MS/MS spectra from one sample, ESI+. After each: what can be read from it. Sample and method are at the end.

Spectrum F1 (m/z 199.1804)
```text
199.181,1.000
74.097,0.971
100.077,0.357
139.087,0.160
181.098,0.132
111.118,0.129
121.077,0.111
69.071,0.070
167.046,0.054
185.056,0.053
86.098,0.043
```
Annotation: Low-mass fragments fit 111.118 C8H15+, 100.077 C5H10NO+, 74.097 C4H12N+, 69.071 C5H9+. Eluted at 287 s.

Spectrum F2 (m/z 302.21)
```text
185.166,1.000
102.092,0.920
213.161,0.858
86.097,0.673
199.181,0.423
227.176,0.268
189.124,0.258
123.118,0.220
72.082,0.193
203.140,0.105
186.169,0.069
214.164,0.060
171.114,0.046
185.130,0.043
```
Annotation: Low-mass fragments fit 123.118 C9H15+, 102.092 C5H12NO+, 86.097 C5H12N+, 72.082 C4H10N+. Commonly read as 86.097 (leucine or isoleucine immonium), though other structures fit. Eluted at 288 s.

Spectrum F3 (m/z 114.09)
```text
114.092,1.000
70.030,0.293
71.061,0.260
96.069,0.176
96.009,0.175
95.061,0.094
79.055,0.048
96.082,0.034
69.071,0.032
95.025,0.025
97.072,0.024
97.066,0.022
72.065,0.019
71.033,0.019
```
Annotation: Low-mass fragments fit 71.061 C3H7N2+. Eluted at 292 s.

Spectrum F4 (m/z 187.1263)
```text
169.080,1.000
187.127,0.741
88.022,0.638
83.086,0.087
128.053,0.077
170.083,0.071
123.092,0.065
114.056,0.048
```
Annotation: Low-mass fragments fit 83.086 C6H11+. Eluted at 293 s.

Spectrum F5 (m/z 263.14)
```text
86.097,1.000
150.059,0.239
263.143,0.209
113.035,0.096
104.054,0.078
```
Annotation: Low-mass fragments fit 113.035 C4H5N2O2+, 86.097 C5H12N+. Commonly read as 86.097 (leucine or isoleucine immonium), though other structures fit. Eluted at 294 s.

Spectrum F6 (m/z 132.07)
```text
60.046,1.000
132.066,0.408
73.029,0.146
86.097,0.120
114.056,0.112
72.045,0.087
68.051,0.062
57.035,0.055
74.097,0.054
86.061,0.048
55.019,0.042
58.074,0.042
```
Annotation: No confident match or formula. Eluted at 302 s.

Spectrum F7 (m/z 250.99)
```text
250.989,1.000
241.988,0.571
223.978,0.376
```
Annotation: Reads as inorganic or metal-containing ion. Confidence 0.80. Eluted at 304 s.

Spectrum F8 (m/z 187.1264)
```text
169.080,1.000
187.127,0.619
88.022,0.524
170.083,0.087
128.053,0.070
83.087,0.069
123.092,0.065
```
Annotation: Low-mass fragments fit 83.087 C6H11+. Eluted at 304 s.

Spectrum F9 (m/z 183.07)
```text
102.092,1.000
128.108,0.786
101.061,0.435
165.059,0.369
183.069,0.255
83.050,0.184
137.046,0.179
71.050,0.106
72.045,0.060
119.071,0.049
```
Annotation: No annotation. Eluted at 305 s.

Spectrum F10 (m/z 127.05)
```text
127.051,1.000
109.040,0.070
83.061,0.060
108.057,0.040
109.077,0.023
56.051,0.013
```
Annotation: Low-mass fragments fit 109.040 C5H5N2O+, 83.061 C4H7N2+, 56.051 C3H6N+. Eluted at 307 s.

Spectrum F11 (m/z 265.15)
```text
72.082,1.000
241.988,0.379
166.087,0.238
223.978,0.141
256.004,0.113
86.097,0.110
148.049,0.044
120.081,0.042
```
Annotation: Low-mass fragments fit 86.097 C5H12N+, 72.082 C4H10N+. Eluted at 309 s.

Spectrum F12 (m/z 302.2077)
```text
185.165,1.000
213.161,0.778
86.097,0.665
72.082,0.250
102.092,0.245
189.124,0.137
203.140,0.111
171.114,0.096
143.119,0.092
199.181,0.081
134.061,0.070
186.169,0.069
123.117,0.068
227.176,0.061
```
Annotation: Low-mass fragments fit 171.114 C8H15N2O2+, 143.119 C7H15N2O+, 123.117 C9H15+, 102.092 C5H12NO+, 86.097 C5H12N+, 72.082 C4H10N+. Commonly read as 86.097 (leucine or isoleucine immonium), though other structures fit. Eluted at 309 s.

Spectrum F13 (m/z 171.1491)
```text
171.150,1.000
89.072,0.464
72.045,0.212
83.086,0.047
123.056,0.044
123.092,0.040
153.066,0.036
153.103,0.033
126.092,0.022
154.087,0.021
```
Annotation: Low-mass fragments fit 89.072 C3H9N2O+, 83.086 C6H11+, 72.045 C3H6NO+. Eluted at 310 s.

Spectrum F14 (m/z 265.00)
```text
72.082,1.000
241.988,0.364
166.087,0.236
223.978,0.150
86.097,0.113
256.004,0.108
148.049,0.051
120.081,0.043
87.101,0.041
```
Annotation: No annotation. Eluted at 310 s.

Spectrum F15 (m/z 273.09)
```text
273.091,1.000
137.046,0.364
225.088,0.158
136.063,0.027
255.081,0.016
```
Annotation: Possibly a dimer of the ion at 137.046. Eluted at 312 s.

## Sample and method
Organism or sample type: Avena barbata
Mass spectrometer: Q Exactive
Preparation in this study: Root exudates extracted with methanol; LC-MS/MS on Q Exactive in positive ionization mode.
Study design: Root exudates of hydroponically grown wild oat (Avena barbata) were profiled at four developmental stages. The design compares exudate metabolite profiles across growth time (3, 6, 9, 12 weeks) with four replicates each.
Sample metadata: method: positive mode, MS/MS, Q Exactive; material: root exudate; extract: methanol; setting: hydroponic culture; time: 6 weeks
Study: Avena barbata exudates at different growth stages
